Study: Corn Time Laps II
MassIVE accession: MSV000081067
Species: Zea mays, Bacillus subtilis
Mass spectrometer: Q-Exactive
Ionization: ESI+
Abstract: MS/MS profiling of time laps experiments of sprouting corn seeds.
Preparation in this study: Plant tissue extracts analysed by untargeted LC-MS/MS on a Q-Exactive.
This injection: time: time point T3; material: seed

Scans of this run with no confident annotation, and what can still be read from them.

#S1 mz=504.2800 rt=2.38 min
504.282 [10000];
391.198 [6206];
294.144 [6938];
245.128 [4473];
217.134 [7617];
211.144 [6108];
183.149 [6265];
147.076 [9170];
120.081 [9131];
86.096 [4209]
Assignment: Best ion formula, uncertain: C25H38N5O6+. This scan alone may not settle the call.
Peaks: 86.096 = C5H12N+; 120.081 = C8H10N+; 147.076 = C5H11N2O3+; 183.149 = C10H19N2O+; 211.144 = C11H19N2O2+; 217.134 = C13H17N2O+; 245.128 = C14H17N2O2+; 294.144 = C14H20N3O4+; 391.198 = C19H27N4O5+ loss of C6H11NO; 504.282 = C25H38N5O6+ precursor

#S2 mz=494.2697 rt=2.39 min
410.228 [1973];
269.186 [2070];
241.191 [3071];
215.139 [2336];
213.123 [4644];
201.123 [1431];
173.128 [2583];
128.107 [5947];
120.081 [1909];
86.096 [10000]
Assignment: C21H40N3O10+; most likely C21H39N3O10 as [M+H]+. No structure assigned. This scan alone may not settle the call.
Peaks: 86.096 = C5H12N+; 120.081 = C8H10N+; 128.107 = C7H14NO+; 173.128 = C8H17N2O2+; 201.123 = C9H17N2O3+; 213.123 = C10H17N2O3+; 215.139 = C10H19N2O3+; 241.191 = C13H25N2O2+; 269.186 = C14H25N2O3+; 410.228 = C20H32N3O6+ loss of CH8O4

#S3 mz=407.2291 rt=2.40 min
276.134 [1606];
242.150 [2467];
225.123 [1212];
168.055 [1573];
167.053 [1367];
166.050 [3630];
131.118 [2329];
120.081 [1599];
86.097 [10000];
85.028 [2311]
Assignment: [M+H]+ of C20H30N4O5; a weak lead is Leu-Gln-Phe, CC(C)CC(N)C(=O)NC(CCC(N)=O)C(=O)NC(Cc1ccccc1)C(=O)O or something close to it.
Structure candidates for C20H30N4O5 [M+H]+, most likely first: Leu-Gln-Phe, CC(C)CC(N)C(=O)NC(CCC(N)=O)C(=O)NC(Cc1ccccc1)C(=O)O (0.38); Ile-Gln-Phe, CCC(C)C(N)C(=O)NC(CCC(N)=O)C(=O)NC(Cc1ccccc1)C(=O)O (0.04); something else (0.58)
Peaks: 85.028 = C4H5O2+; 86.097 = C5H12N+; 120.081 = C8H10N+; 131.118 = C6H15N2O+; 166.050 = C8H8NO3+; 168.055 = C10H6N3+; 225.123 = C11H17N2O3+ loss of C9H14N2O2; 242.150 = C11H20N3O3+ loss of C9H11NO2; 276.134 = C14H18N3O3+ loss of C6H13NO2

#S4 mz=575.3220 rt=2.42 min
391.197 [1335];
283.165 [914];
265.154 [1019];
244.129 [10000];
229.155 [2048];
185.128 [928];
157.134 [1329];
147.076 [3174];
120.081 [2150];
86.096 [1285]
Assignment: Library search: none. No confident formula. Small ions: 147.076 C5H11N2O3+, 120.081 C8H10N+, 86.096 C5H12N+. Often a marker: 120.081 (phenylalanine immonium); isomers are possible.

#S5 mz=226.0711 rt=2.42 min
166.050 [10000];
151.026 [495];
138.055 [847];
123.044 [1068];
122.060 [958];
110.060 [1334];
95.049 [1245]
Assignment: Tentatively HDMBOA, COc1ccc2c(c1)OC(O)C(=O)N2OC (C10H11NO5, [M+H]+).
Structure candidates for C10H11NO5 [M+H]+, most likely first: HDMBOA, COc1ccc2c(c1)OC(O)C(=O)N2OC (0.66); 4-hydroxy-2,7-dimethoxy-1,4-benzoxazin-3-one, COc1ccc2c(c1)OC(OC)C(=O)N2O (0.04); COC(=O)C(=O)Nc1cc(OC)ccc1O (in silico) (0.03); something else (0.27)
Peaks: 95.049 = C6H7O+ loss of C4H5NO4; 110.060 = C6H8NO+ loss of C4H4O4; 122.060 = C7H8NO+ loss of C3H4O4; 123.044 = C7H7O2+ loss of C3H5NO3; 138.055 = C7H8NO2+ loss of C3H4O3; 166.050 = C8H8NO3+ loss of C2H4O2

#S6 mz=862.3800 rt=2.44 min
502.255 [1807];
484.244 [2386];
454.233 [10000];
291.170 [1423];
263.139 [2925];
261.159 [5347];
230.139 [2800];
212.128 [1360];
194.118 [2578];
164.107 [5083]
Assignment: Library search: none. No confident formula.

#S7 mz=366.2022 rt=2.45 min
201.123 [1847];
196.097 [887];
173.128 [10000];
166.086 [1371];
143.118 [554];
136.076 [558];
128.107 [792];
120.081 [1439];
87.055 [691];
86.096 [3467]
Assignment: [M+H]+ of C18H27N3O5; a weak lead is Ser-Leu-Phe, CC(C)CC(NC(=O)C(N)CO)C(=O)NC(Cc1ccccc1)C(=O)O or something close to it.
Structure candidates for C18H27N3O5 [M+H]+, most likely first: Ser-Leu-Phe, CC(C)CC(NC(=O)C(N)CO)C(=O)NC(Cc1ccccc1)C(=O)O (0.26); Ser-Ile-Phe, CCC(C)C(NC(=O)C(N)CO)C(=O)NC(Cc1ccccc1)C(=O)O (0.07); something else (0.67)
Peaks: 86.096 = C5H12N+; 87.055 = C3H7N2O+; 120.081 = C8H10N+; 128.107 = C7H14NO+; 136.076 = C8H10NO+; 143.118 = C7H15N2O+; 166.086 = C9H12NO2+; 173.128 = C8H17N2O2+ loss of C10H11NO3; 196.097 = C10H14NO3+ loss of C8H14N2O2; 201.123 = C9H17N2O3+ loss of C9H11NO2

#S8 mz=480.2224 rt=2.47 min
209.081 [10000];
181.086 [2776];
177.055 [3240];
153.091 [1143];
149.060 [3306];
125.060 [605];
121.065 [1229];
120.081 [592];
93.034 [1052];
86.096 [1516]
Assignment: C24H34NO9+; most likely C24H30O9 as [M+NH4]+. No structure assigned.
Peaks: 93.034 = C6H5O+; 121.065 = C8H9O+; 125.060 = C7H9O2+; 149.060 = C9H9O2+; 153.091 = C9H13O2+; 177.055 = C10H9O3+; 181.086 = C10H13O3+; 209.081 = C11H13O4+

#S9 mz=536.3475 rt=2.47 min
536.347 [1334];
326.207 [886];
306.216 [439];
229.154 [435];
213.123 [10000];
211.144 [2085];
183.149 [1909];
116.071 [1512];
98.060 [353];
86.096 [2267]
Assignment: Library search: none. No confident formula. Small ions: 116.071 C5H10NO2+, 86.096 C5H12N+. Often a marker: 86.096 (leucine or isoleucine immonium); isomers are possible.

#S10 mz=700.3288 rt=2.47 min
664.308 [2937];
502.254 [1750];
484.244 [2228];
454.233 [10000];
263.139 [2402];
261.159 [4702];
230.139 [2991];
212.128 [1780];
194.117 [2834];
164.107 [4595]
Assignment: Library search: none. No confident formula. Precursor loses 2 H2O to 664.308.

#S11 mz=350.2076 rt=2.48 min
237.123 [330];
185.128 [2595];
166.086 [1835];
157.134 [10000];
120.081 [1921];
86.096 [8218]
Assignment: [M+H]+ of C18H27N3O4; probably Ile-Ala-Phe, CCC(C)C(N)C(=O)NC(C)C(=O)NC(Cc1ccccc1)C(=O)O or a near isomer.
Structure candidates for C18H27N3O4 [M+H]+, most likely first: Ile-Ala-Phe, CCC(C)C(N)C(=O)NC(C)C(=O)NC(Cc1ccccc1)C(=O)O (0.73); Leu-Ala-Phe, CC(C)CC(N)C(=O)NC(C)C(=O)NC(Cc1ccccc1)C(=O)O (0.06); something else (0.21)
Peaks: 86.096 = C5H12N+; 120.081 = C8H10N+; 157.134 = C8H17N2O+ loss of C10H11NO3; 166.086 = C9H12NO2+ loss of C9H16N2O2; 185.128 = C9H17N2O2+ loss of C9H11NO2

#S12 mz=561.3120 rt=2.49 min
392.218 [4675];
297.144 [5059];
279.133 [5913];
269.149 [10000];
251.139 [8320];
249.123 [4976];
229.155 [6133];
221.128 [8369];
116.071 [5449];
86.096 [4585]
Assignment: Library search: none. No confident formula. Small ions: 116.071 C5H10NO2+, 86.096 C5H12N+. Often a marker: 86.096 (leucine or isoleucine immonium); isomers are possible.

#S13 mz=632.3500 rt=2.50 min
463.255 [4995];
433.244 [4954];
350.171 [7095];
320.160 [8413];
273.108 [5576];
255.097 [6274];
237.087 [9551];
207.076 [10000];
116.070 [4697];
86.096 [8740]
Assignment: C28H50N5O11+; most likely C28H49N5O11 as [M+H]+. No structure assigned. This scan alone may not settle the call.
Peaks: 86.096 = C5H12N+; 116.070 = C5H10NO2+; 207.076 = C10H11N2O3+; 237.087 = C11H13N2O4+; 255.097 = C11H15N2O5+; 273.108 = C11H17N2O6+; 320.160 = C16H22N3O4+; 350.171 = C17H24N3O5+; 433.244 = C21H37O9+ loss of C7H13N5O2; 463.255 = C22H39O10+ loss of C6H11N5O

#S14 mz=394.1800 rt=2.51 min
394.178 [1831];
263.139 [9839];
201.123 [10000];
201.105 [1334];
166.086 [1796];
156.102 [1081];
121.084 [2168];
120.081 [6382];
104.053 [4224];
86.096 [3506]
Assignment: [M+H]+ of C19H27N3O4S; a weak lead is Met-Pro-Phe, CSCCC(N)C(=O)N1CCCC1C(=O)NC(Cc1ccccc1)C(=O)O or something close to it. This scan alone may not settle the call.
Structure candidates for C19H27N3O4S [M+H]+, most likely first: Met-Pro-Phe, CSCCC(N)C(=O)N1CCCC1C(=O)NC(Cc1ccccc1)C(=O)O (0.58); something else (0.42)
Peaks: 86.096 = C5H12N+; 104.053 = C4H10NS+; 120.081 = C8H10N+; 156.102 = C8H14NO2+; 166.086 = C9H12NO2+; 201.105 = C9H17N2OS+ loss of C10H11NO3; 201.123 = C9H17N2O3+ loss of C10H11NOS; 263.139 = C14H19N2O3+ loss of C5H9NOS; 394.178 = C19H28N3O4S+ precursor

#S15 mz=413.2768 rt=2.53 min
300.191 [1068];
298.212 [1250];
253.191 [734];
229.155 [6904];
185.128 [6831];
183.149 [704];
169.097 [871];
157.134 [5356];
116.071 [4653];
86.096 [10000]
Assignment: [M+H]+ of C20H36N4O5; a weak lead is CCC(C)C(N)C(=O)NC(CC(C)C)C(=O)NC(C)C(=O)N1CCCC1C(=O)O or something close to it.
Peaks: 86.096 = C5H12N+; 116.071 = C5H10NO2+; 157.134 = C8H17N2O+; 169.097 = C8H13N2O2+; 183.149 = C10H19N2O+; 185.128 = C9H17N2O2+; 229.155 = C11H21N2O3+ loss of C9H16N2O2; 253.191 = C14H25N2O2+ loss of C6H12N2O3; 298.212 = C15H28N3O3+ loss of C5H9NO2; 300.191 = C14H26N3O4+ loss of C6H11NO

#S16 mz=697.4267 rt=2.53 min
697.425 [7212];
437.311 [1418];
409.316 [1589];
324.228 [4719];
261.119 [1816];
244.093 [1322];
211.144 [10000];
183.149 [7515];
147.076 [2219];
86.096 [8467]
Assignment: C32H57N8O9+; most likely C32H56N8O9 as [M+H]+. No structure assigned.
Peaks: 86.096 = C5H12N+; 147.076 = C5H11N2O3+; 183.149 = C10H19N2O+; 211.144 = C11H19N2O2+; 324.228 = C17H30N3O3+; 697.425 = C32H57N8O9+ precursor

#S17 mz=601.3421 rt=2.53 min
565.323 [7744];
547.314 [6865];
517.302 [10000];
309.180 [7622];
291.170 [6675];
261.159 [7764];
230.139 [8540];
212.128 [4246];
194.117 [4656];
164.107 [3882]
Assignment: C28H49N4O10+; most likely C28H48N4O10 as [M+H]+. No structure assigned.
Peaks: 164.107 = C10H14NO+; 194.117 = C11H16NO2+; 212.128 = C11H18NO3+; 230.139 = C11H20NO4+; 261.159 = C15H21N2O2+; 291.170 = C16H23N2O3+; 309.180 = C16H25N2O4+; 547.314 = C28H43N4O7+ loss of 3 H2O; 565.323 = C28H45N4O8+ loss of 2 H2O

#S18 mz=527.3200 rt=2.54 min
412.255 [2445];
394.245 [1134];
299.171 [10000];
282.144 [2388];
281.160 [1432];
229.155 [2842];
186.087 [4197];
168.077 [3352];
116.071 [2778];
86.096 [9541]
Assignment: C24H43N6O7+; most likely C24H42N6O7 as [M+H]+. No structure assigned.
Peaks: 86.096 = C5H12N+; 116.071 = C5H10NO2+; 168.077 = C7H10N3O2+; 186.087 = C7H12N3O3+; 229.155 = C11H21N2O3+; 282.144 = C13H20N3O4+; 299.171 = C13H23N4O4+; 394.245 = C19H32N5O4+ loss of C5H11NO3; 412.255 = C19H34N5O5+ loss of C5H9NO2

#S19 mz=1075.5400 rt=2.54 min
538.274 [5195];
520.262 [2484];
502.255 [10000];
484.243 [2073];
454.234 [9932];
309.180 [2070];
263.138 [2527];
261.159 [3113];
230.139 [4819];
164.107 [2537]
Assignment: C52H79N6O18+; most likely C26H39N3O9 as [2M+H]+. No structure assigned. This ion alone may not settle the call.
Peaks: 164.107 = C10H14NO+; 261.159 = C15H21N2O2+; 263.138 = C14H19N2O3+; 454.234 = C25H32N3O5+; 484.243 = C26H34N3O6+

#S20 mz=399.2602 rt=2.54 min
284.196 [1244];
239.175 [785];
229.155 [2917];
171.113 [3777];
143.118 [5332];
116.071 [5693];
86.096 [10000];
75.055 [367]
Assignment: [M+H]+ of C19H34N4O5; a weak lead is Ile-Gly-Leu-Pro, CCC(C)C(N)C(=O)NCC(=O)NC(CC(C)C)C(=O)N1CCCC1C(=O)O or something close to it.
Peaks: 86.096 = C5H12N+; 116.071 = C5H10NO2+; 143.118 = C7H15N2O+; 171.113 = C8H15N2O2+; 229.155 = C11H21N2O3+ loss of C8H14N2O2; 239.175 = C13H23N2O2+ loss of C6H12N2O3; 284.196 = C14H26N3O3+ loss of C5H9NO2

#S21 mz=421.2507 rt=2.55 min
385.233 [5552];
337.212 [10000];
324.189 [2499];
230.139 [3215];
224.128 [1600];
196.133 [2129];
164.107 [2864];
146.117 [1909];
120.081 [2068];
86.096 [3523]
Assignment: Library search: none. No confident formula. Small ions: 120.081 C8H10N+, 86.096 C5H12N+. Often a marker: 120.081 (phenylalanine immonium), 86.096 (leucine or isoleucine immonium); isomers are possible.

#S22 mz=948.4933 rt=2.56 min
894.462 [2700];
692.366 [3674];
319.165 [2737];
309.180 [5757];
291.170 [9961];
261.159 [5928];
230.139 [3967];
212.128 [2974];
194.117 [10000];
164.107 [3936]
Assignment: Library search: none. No confident formula. Precursor loses 3 H2O to 894.462.

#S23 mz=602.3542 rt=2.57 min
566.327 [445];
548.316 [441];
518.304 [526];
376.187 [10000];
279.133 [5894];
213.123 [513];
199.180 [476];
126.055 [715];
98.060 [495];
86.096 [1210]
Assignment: Best ion formula, uncertain: C31H48N5O7+.
Peaks: 86.096 = C5H12N+; 98.060 = C5H8NO+; 126.055 = C6H8NO2+; 199.180 = C11H23N2O+; 213.123 = C10H17N2O3+; 279.133 = C14H19N2O4+; 376.187 = C19H26N3O5+

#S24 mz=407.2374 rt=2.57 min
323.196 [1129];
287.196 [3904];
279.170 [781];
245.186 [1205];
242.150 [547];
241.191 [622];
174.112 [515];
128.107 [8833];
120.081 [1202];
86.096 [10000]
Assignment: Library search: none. Formula candidates: C18H35N2O8+ (score 0.16, explains 100%). Precursor loses C6H10O5 to 245.186. Small ions: 120.081 C8H10N+, 86.096 C5H12N+. Often a marker: 86.096 (leucine or isoleucine immonium); isomers are possible.

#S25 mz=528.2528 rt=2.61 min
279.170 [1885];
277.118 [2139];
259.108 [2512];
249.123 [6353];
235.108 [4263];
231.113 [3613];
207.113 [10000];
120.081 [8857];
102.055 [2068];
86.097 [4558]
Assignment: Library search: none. No confident formula. Small ions: 120.081 C8H10N+, 102.055 C4H8NO2+, 86.097 C5H12N+. Often a marker: 120.081 (phenylalanine immonium), 86.097 (leucine or isoleucine immonium); isomers are possible.

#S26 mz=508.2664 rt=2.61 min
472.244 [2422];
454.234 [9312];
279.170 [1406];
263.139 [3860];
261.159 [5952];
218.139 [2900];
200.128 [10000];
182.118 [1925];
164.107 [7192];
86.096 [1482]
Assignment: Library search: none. Formula candidates: C25H38N3O8+ (score 0.08, explains 97%). Precursor loses 2 H2O to 472.244, 3 H2O to 454.234. Small ions: 86.096 C5H12N+.

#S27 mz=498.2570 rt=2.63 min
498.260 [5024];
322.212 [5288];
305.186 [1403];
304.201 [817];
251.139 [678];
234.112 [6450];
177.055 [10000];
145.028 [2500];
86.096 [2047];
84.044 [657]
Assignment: [M+H]+ of C27H35N3O6; a weak lead is Di-feruloyl-spermidine, COc1cc(C=CC(=O)NCCCCNCCCNC(=O)C=Cc2ccc(O)c(OC)c2)ccc1O or something close to it. This scan alone may not settle the call.
Structure candidates for C27H35N3O6 [M+H]+, most likely first: Di-feruloyl-spermidine, COc1cc(C=CC(=O)NCCCCNCCCNC(=O)C=Cc2ccc(O)c(OC)c2)ccc1O (0.26); COc1cc(C=CC(=O)NCCCN(CCCCN)C(=O)C=Cc2ccc(O)c(OC)c2)ccc1O (0.09); COc1cc(C=CC(=O)NCCCCN(CCCN)C(=O)C=Cc2ccc(O)c(OC)c2)ccc1O (0.07); something else (0.58)
Peaks: 84.044 = C4H6NO+; 86.096 = C5H12N+; 145.028 = C9H5O2+; 177.055 = C10H9O3+; 234.112 = C13H16NO3+; 251.139 = C13H19N2O3+; 304.201 = C17H26N3O2+ loss of C10H10O4; 305.186 = C17H25N2O3+ loss of C10H11NO3; 322.212 = C17H28N3O3+ loss of C10H8O3; 498.260 = C27H36N3O6+ precursor

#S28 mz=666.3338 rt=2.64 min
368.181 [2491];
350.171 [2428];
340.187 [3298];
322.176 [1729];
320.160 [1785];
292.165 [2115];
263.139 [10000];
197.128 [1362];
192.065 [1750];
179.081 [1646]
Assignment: C31H48N5O11+; most likely C31H47N5O11 as [M+H]+. No structure assigned. This scan alone may not settle the call.
Peaks: 179.081 = C9H11N2O2+; 192.065 = C10H10NO3+; 197.128 = C10H17N2O2+; 263.139 = C14H19N2O3+; 292.165 = C15H22N3O3+; 320.160 = C16H22N3O4+; 322.176 = C16H24N3O4+; 340.187 = C16H26N3O5+; 350.171 = C17H24N3O5+; 368.181 = C17H26N3O6+

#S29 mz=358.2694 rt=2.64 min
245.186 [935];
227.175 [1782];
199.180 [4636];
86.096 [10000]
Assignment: C18H36N3O4+; most likely C18H35N3O4 as [M+H]+. No structure assigned.
Structure candidates for C18H35N3O4 [M+H]+, most likely first: Leu-leu-leu, CC(C)CC(N)C(=O)NC(CC(C)C)C(=O)NC(CC(C)C)C(=O)O (0.15); Ile-Ile-Ile, CCC(C)C(N)C(=O)NC(C(=O)NC(C(=O)O)C(C)CC)C(C)CC (0.04); something else (0.81)
Peaks: 86.096 = C5H12N+; 199.180 = C11H23N2O+ loss of C7H13NO3; 227.175 = C12H23N2O2+ loss of C6H13NO2; 245.186 = C12H25N2O3+ loss of C6H11NO

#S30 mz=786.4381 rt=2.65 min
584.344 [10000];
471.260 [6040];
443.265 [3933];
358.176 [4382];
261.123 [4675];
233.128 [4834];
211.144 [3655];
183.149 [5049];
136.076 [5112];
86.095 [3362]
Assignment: Best ion formula, uncertain: C39H60N7O10+.
Peaks: 136.076 = C8H10NO+; 183.149 = C10H19N2O+; 211.144 = C11H19N2O2+; 233.128 = C13H17N2O2+; 261.123 = C14H17N2O3+

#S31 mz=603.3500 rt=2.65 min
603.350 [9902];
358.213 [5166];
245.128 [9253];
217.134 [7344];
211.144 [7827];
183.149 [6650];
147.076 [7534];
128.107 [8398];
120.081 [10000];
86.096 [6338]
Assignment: C30H47N6O7+; most likely C30H46N6O7 as [M+H]+. No structure assigned. This scan alone may not settle the call.
Peaks: 86.096 = C5H12N+; 120.081 = C8H10N+; 128.107 = C7H14NO+; 147.076 = C5H11N2O3+; 183.149 = C10H19N2O+; 211.144 = C11H19N2O2+; 217.134 = C13H17N2O+; 245.128 = C14H17N2O2+; 358.213 = C20H28N3O3+; 603.350 = C30H47N6O7+ precursor

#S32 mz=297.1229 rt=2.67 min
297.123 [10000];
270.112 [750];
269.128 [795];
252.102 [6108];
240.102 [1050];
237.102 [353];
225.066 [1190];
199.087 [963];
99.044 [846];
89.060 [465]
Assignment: Likely metal adduct ion.

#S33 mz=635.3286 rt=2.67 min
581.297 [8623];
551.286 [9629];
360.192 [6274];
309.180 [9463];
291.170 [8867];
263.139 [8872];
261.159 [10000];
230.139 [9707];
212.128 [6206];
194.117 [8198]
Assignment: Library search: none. Formula candidates: C31H47N4O10+ (score 0.13, explains 100%). Precursor loses 3 H2O to 581.297.

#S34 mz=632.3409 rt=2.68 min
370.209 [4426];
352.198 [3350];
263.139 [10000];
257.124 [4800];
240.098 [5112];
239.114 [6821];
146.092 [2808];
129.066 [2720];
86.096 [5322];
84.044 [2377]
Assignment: C30H46N7O8+; most likely C30H45N7O8 as [M+H]+. No structure assigned.
Peaks: 84.044 = C4H6NO+; 86.096 = C5H12N+; 129.066 = C5H9N2O2+; 146.092 = C5H12N3O2+; 263.139 = C14H19N2O3+; 370.209 = C16H28N5O5+
